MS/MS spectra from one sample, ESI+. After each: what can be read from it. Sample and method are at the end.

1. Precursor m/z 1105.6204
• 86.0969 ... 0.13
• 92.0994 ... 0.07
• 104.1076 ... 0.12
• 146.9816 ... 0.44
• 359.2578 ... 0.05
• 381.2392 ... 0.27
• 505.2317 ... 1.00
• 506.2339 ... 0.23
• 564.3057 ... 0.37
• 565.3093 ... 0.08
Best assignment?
Fragments with one fitting formula: 104.1076 C5H14NO+, 86.0969 C5H12N+. No formula scored well. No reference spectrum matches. Retention time: 852 s.

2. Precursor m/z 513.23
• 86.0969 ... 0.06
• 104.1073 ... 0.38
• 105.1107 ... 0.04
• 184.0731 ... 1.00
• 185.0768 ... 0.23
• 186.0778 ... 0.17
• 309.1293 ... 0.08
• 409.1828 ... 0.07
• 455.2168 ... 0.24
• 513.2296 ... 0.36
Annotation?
Fragments with one fitting formula: 104.1073 C5H14NO+, 86.0969 C5H12N+. No formula scored well. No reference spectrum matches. Retention time: 853 s.

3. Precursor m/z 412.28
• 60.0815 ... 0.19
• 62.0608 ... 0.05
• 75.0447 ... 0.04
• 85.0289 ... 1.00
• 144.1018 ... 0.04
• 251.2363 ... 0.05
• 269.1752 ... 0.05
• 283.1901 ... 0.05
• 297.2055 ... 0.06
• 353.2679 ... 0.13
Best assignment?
Fragments with one fitting formula: 85.0289 C4H5O2+, 62.0608 C2H8NO+, 60.0815 C3H10N+. No formula scored well. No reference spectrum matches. Retention time: 855 s.

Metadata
Sample origin: Theonella swinhoei
Instrument: Q Exactive
Preparation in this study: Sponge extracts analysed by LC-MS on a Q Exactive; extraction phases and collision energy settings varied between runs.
Material: sponge tissue
Data set: Theonella swinhoei (white chemotype)
